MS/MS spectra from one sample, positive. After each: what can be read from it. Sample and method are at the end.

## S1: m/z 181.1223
**++++ (>50%)** 98.9759	116.9863
**+++ (15-50%)** 163.1118 [C11H15O+ (loss of H2O)]	121.1014 [C9H13+ (loss of C2H4O2)]	145.1012 [C11H13+ (loss of 2 H2O)]	93.0705 [C7H9+ (loss of C4H8O2)]	135.1170 [C10H15+ (loss of CH2O2)]	107.0859 [C8H11+ (loss of C3H6O2)]	97.0653 [C6H9O+ (loss of C5H8O)]	91.0548 [C7H7+ (loss of C4H10O2)]	181.1223 [C11H17O2+ (precursor)]	134.9967	121.0652 [C8H9O+ (loss of C3H8O)]
**++ (4-15%)** 69.0343 [C4H5O+ (loss of C7H12O)]	79.0550 [C6H7+ (loss of C5H10O2)]	105.0703 [C8H9+ (loss of C3H8O2)]	137.0961 [C9H13O+ (loss of C2H4O)]	56.9657
Result: Ion C11H17O2+, likely [M+H]+ of C11H16O2; structure open. Energy setting: 27.5.
Possible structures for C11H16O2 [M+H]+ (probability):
Dihydroactinidiolide, CC1(C)CCCC2(C)OC(=O)C=C12 9%
4-(4-methylpent-3-enyl)-2,3-dihydropyran-6-one, CC(C)=CCCC1=CC(=O)OCC1 7%
3-hexyl-5-methylidenefuran-2-one, C=C1C=C(CCCCCC)C(=O)O1 5%
not listed 79%

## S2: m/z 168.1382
**++++ (>50%)** 168.1384 [C10H18NO+ (precursor)]	126.1280 [C8H16N+ (loss of C2H2O)]	150.1278 [C10H16N+ (loss of H2O)]
**+++ (15-50%)** 150.0551	124.1123 [C8H14N+ (loss of C2H4O)]	98.0969 [C6H12N+ (loss of C4H6O)]	56.9657
**++ (4-15%)** 110.0968 [C7H12N+ (loss of C3H6O)]	98.9759	125.1204	94.0657 [C6H8N+ (loss of C4H10O)]	112.9912	122.0605	97.0289	97.0893	82.0658 [C5H8N+ (loss of C5H10O)]	96.0812 [C6H10N+ (loss of C4H8O)]	145.0347
Result: Ion C10H18NO+, likely [M+H]+ of C10H17NO; structure open. Energy setting: 27.5.

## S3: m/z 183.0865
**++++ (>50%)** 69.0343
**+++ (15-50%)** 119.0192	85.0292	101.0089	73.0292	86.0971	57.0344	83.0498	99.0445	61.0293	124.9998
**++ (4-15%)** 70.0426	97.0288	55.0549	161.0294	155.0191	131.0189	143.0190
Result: Unassigned. Energy setting: 27.5.

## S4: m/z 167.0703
**++++ (>50%)** 167.0705 [C9H11O3+ (precursor)]	109.0652 [C7H9O+ (loss of C2H2O2)]
**+++ (15-50%)** 137.0598 [C8H9O2+ (loss of CH2O)]	155.0704	79.0549 [C6H7+ (loss of C3H4O3)]	94.0419 [C6H6O+•]
**++ (4-15%)** 84.9604	139.0754 [C8H11O2+ (loss of CO)]	66.0473	108.0574 [C7H8O+•]	91.0549 [C7H7+ (loss of C2H4O3)]	77.0392 [C6H5+ (loss of C3H6O3)]	53.0395 [C4H5+ (loss of C5H6O3)]	95.0498 [C6H7O+ (loss of C3H4O2)]	81.0704 [C6H9+ (loss of C3H2O3)]
**+ (<4%)** 124.0526	135.0442 [C8H7O2+ (loss of CH4O)]	65.0393 [C5H5+ (loss of C4H6O3)]
Result: Ion formula probably C9H11O3+. This spectrum alone may not be enough to confirm it. Energy setting: 27.5.
Possible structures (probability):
2,4-Dimethoxybenzaldehyde, COc1ccc(C=O)c(OC)c1 as [M+H]+ 21%
2-(hydroxymethyl)-3,5-dimethoxyphenol, COc1cc(O)c(CO)c(OC)c1 as [M+H-H2O]+ 5%
4-(hydroxymethyl)-3,5-dimethoxyphenol, COc1cc(O)cc(OC)c1CO as [M+H-H2O]+ 4%
not listed 70%

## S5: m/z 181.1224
**++++ (>50%)** 98.9759	116.9863	163.1119 [C11H15O+ (loss of H2O)]
**+++ (15-50%)** 163.0391	125.0600 [C7H9O2+ (loss of C4H8)]	83.0499 [C5H7O+ (loss of C6H10O)]	93.0705 [C7H9+ (loss of C4H8O2)]	181.1223 [C11H17O2+ (precursor)]	121.1014 [C9H13+ (loss of C2H4O2)]	134.9966	121.0650 [C8H9O+ (loss of C3H8O)]	95.0497 [C6H7O+ (loss of C5H10O)]	97.0654 [C6H9O+ (loss of C5H8O)]
**++ (4-15%)** 135.0443	91.0549 [C7H7+ (loss of C4H10O2)]	79.0550 [C6H7+ (loss of C5H10O2)]	107.0859 [C8H11+ (loss of C3H6O2)]	145.1012 [C11H13+ (loss of 2 H2O)]
Result: Ion C11H17O2+, likely [M+H]+ of C11H16O2; structure open. Energy setting: 27.5.
Possible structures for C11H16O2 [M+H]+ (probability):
Dihydroactinidiolide, CC1(C)CCCC2(C)OC(=O)C=C12 9%
4-(4-methylpent-3-enyl)-2,3-dihydropyran-6-one, CC(C)=CCCC1=CC(=O)OCC1 7%
3-hexyl-5-methylidenefuran-2-one, C=C1C=C(CCCCCC)C(=O)O1 5%
not listed 79%

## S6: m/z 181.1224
**++++ (>50%)** 98.9759
**+++ (15-50%)** 181.1223 [C11H17O2+ (precursor)]	116.9863	163.1118 [C11H15O+ (loss of H2O)]	93.0705 [C7H9+ (loss of C4H8O2)]	121.1014 [C9H13+ (loss of C2H4O2)]	145.1013 [C11H13+ (loss of 2 H2O)]	79.0549 [C6H7+ (loss of C5H10O2)]	121.0650 [C8H9O+ (loss of C3H8O)]	105.0703 [C8H9+ (loss of C3H8O2)]	81.0705 [C6H9+ (loss of C5H8O2)]	107.0859 [C8H11+ (loss of C3H6O2)]
**++ (4-15%)** 134.9966	95.0861 [C7H11+ (loss of C4H6O2)]	123.0807 [C8H11O+ (loss of C3H6O)]	91.0548 [C7H7+ (loss of C4H10O2)]	97.0652 [C6H9O+ (loss of C5H8O)]	135.1168 [C10H15+ (loss of CH2O2)]
Result: Ion C11H17O2+, likely [M+H]+ of C11H16O2; structure open. Energy setting: 27.5.
Possible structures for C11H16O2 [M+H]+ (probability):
Dihydroactinidiolide, CC1(C)CCCC2(C)OC(=O)C=C12 9%
4-(4-methylpent-3-enyl)-2,3-dihydropyran-6-one, CC(C)=CCCC1=CC(=O)OCC1 7%
3-hexyl-5-methylidenefuran-2-one, C=C1C=C(CCCCCC)C(=O)O1 5%
not listed 79%

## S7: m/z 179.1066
**++++ (>50%)** 91.0548 [C7H7+ (loss of C4H8O2)]	105.0703 [C8H9+ (loss of C3H6O2)]	133.1013 [C10H13+ (loss of CH2O2)]	93.0705 [C7H9+ (loss of C4H6O2)]	179.1067 [C11H15O2+ (precursor)]	121.0651 [C8H9O+ (loss of C3H6O)]	161.0963 [C11H13O+ (loss of H2O)]	109.0652 [C7H9O+ (loss of C4H6O)]
**+++ (15-50%)** 119.0859 [C9H11+ (loss of C2H4O2)]	147.0443	81.0706 [C6H9+ (loss of C5H6O2)]	137.0963 [C9H13O+ (loss of C2H2O)]	107.0860 [C8H11+ (loss of C3H4O2)]	69.0343 [C4H5O+ (loss of C7H10O)]	79.0549 [C6H7+ (loss of C5H8O2)]	95.0497 [C6H7O+ (loss of C5H8O)]	67.0551 [C5H7+ (loss of C6H8O2)]	123.0445 [C7H7O2+ (loss of C4H8)]
Result: Ion C11H15O2+, likely [M+H]+ of C11H14O2; structure open. Energy setting: 27.5.
Possible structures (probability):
Loliolide, CC1(C)CC(O)CC2(C)OC(=O)C=C12 as [M+H-H2O]+ 19%
4a,7-dimethyl-6,8a-dihydro-5H-chromen-2-one, CC1=CC2OC(=O)C=CC2(C)CC1 as [M+H]+ 4%
not listed 77%

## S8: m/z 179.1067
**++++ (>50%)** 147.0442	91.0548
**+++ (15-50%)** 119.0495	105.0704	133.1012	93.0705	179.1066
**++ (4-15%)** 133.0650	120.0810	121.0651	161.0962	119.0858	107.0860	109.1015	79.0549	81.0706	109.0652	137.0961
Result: Losses from the precursor: H2O to 161.0962, CH2O2 to 133.1012, C2H6O to 133.0650. Small ions: 137.0961 C9H13O+, 133.1012 C10H13+, 121.0651 C8H9O+, 120.0810 C8H10N+, 119.0858 C9H11+, 109.1015 C8H13+, 109.0652 C7H9O+, 107.0860 C8H11+, 105.0704 C8H9+, 93.0705 C7H9+, 91.0548 C7H7+. Energy setting: 27.5.

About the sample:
Organism listed for the study: Punica granatum
Mass spectrometer: Q Exactive
Study: Reference metabolome of Punica granatum, several tissues, redundant spectra removed
